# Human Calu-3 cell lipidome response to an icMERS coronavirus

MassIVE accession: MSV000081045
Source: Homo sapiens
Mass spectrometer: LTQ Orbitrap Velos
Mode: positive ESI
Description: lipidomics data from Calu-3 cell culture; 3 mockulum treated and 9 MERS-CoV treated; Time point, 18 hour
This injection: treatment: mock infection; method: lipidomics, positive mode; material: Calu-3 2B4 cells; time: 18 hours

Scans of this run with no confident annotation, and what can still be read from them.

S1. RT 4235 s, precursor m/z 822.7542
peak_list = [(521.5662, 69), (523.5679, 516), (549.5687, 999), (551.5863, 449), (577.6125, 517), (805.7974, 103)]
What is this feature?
Ion formula probably C51H100NO6+. This scan alone may not settle the call.

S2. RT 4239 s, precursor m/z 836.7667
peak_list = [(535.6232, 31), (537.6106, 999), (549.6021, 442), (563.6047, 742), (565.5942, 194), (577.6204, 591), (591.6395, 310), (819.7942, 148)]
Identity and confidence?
The ion is C52H102NO6+. This scan alone may not settle the call.

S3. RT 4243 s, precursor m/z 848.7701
peak_list = [(523.5404, 52), (547.5102, 92, "C36H67O3+"), (549.5472, 859), (551.5548, 491), (575.5501, 999), (577.5453, 827), (603.5735, 167, "C40H75O3+"), (605.5803, 33), (831.7624, 174)]
What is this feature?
The ion is C53H102NO6+. This scan alone may not settle the call. Confidence 0.98.

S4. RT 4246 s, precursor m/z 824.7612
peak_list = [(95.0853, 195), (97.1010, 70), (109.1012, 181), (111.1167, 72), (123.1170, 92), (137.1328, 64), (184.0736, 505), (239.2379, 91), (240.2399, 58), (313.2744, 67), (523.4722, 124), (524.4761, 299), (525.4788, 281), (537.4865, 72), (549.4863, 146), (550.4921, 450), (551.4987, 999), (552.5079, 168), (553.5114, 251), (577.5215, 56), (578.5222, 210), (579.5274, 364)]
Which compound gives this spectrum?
Low-mass fragments fit 137.1328 C10H17+, 123.1170 C9H15+, 111.1167 C8H15+, 109.1012 C8H13+, 97.1010 C7H13+, 95.0853 C7H11+. No confident formula. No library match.

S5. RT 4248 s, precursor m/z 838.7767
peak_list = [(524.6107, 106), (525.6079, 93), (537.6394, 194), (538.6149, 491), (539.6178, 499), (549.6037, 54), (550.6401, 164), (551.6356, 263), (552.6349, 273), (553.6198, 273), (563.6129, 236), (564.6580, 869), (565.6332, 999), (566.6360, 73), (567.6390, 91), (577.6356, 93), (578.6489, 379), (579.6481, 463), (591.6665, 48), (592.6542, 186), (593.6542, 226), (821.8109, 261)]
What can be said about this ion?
Ion formula probably C52H102NO6+. The selected precursor is its M+2 isotope peak.

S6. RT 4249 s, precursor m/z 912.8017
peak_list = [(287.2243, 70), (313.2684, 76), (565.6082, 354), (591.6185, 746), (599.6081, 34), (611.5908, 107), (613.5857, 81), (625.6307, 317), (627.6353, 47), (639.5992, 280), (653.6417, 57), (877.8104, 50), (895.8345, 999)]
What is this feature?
Ion formula probably C58H106NO6+.

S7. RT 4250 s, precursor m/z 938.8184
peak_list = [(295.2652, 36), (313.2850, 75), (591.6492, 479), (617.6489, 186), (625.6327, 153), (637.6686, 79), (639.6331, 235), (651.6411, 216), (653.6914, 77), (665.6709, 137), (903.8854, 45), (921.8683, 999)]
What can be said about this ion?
Ion formula probably C60H108NO6+.

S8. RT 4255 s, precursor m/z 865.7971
peak_list = [(313.2339, 115), (535.5426, 597), (551.5263, 124), (563.5566, 175), (564.5697, 623, "C37H74NO2+"), (565.5427, 999), (566.5289, 695), (577.5887, 158), (578.5667, 423), (579.5595, 679), (580.5491, 491), (590.5560, 294), (591.5596, 625), (592.5349, 527), (593.5568, 149), (594.5827, 125, "C38H76NO3+"), (605.6080, 144), (606.5952, 147), (611.5354, 237, "C36H71N2O5+"), (623.5277, 139, "C38H71O6+"), (847.8397, 125), (848.7919, 480)]
What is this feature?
Ion formula probably C53H105N2O6+. Another ion of the same compound would help confirm this. Confidence 0.74.

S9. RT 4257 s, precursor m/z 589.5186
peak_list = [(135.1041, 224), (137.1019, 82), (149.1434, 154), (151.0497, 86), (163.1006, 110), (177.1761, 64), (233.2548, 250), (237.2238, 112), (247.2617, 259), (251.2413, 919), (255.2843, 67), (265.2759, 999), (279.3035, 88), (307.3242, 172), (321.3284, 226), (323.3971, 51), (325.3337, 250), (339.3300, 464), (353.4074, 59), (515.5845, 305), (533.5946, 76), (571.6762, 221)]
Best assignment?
The ion is C38H69O4+. This scan alone may not settle the call.

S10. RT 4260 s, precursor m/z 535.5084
peak_list = [(93.0700, 46, "C7H9+"), (95.0853, 434, "C7H11+"), (97.1011, 999, "C7H13+"), (99.1174, 59, "C7H15+"), (107.0856, 53, "C8H11+"), (109.1013, 336, "C8H13+"), (111.1168, 529, "C8H15+"), (121.1012, 192, "C9H13+"), (123.1169, 221, "C9H15+"), (125.1327, 108, "C9H17+"), (135.1172, 229, "C10H15+"), (137.1330, 157, "C10H17+"), (149.1329, 146, "C11H17+"), (151.1474, 70, "C11H19+"), (163.1483, 52, "C12H19+"), (211.2066, 97, "C14H27O+"), (219.2110, 174, "C16H27+"), (237.2210, 136, "C16H29O+"), (295.2643, 84, "C19H35O2+"), (296.3359, 48), (481.4988, 96, "C32H65O2+"), (535.5068, 418, "precursor")]
Which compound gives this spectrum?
Ion formula probably C35H67O3+. Confidence 0.58.

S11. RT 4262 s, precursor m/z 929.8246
peak_list = [(91.0537, 97, "C7H7+"), (95.0853, 246, "C7H11+"), (105.0698, 109, "C8H9+"), (109.1014, 182, "C8H13+"), (121.1011, 105, "C9H13+"), (123.1168, 114, "C9H15+"), (133.1012, 81, "C10H13+"), (161.1325, 80, "C12H17+"), (351.2306, 381), (578.5275, 225), (579.5333, 958, "C37H71O4+"), (580.5331, 130, "C39H68N2O+•"), (601.5173, 448), (623.5063, 302), (628.5330, 115, "C40H70NO4+"), (629.5457, 116, "C36H73N2O6+"), (630.5579, 103, "C41H74O4+•"), (645.4855, 999), (651.5356, 294), (655.5591, 169), (656.5630, 106, "C42H74NO4+"), (673.5170, 772)]
What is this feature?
Ion formula probably C58H109N2O6+. Another ion of the same compound would help confirm this. Confidence 0.68.

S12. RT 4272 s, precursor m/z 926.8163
peak_list = [(269.2656, 36), (287.2043, 86), (313.2506, 67), (341.3066, 39), (579.5873, 352, "C42H75+"), (605.6008, 877, "C44H77+"), (625.5694, 480), (627.5781, 175), (653.6065, 290, "C41H81O5+"), (891.7939, 41), (909.8217, 999)]
Annotation?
Ion formula probably C59H108NO6+. Confidence 0.85.

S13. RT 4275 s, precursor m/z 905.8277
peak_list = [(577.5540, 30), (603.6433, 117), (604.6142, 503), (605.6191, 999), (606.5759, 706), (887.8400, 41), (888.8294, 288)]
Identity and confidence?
Ion formula probably C56H109N2O6+. Another ion of the same compound would help confirm this.

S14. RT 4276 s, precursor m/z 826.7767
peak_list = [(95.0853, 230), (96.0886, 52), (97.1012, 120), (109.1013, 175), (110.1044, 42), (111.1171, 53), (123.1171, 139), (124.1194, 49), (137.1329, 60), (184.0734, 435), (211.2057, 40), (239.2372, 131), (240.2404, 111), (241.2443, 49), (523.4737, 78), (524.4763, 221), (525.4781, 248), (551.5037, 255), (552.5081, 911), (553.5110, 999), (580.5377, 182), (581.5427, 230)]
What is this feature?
Low-mass fragments fit 137.1329 C10H17+, 123.1171 C9H15+, 111.1171 C8H15+, 109.1013 C8H13+, 97.1012 C7H13+, 95.0853 C7H11+. No confident formula. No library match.

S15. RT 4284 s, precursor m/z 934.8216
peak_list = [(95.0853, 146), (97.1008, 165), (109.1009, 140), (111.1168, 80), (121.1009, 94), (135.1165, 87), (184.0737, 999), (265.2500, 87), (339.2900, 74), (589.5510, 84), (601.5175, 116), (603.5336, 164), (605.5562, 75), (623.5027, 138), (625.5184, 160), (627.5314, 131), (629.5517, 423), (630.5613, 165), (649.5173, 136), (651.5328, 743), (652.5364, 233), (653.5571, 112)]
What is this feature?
Low-mass fragments fit 135.1165 C10H15+, 121.1009 C9H13+, 111.1168 C8H15+, 109.1009 C8H13+, 97.1008 C7H13+, 95.0853 C7H11+. No confident formula. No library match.
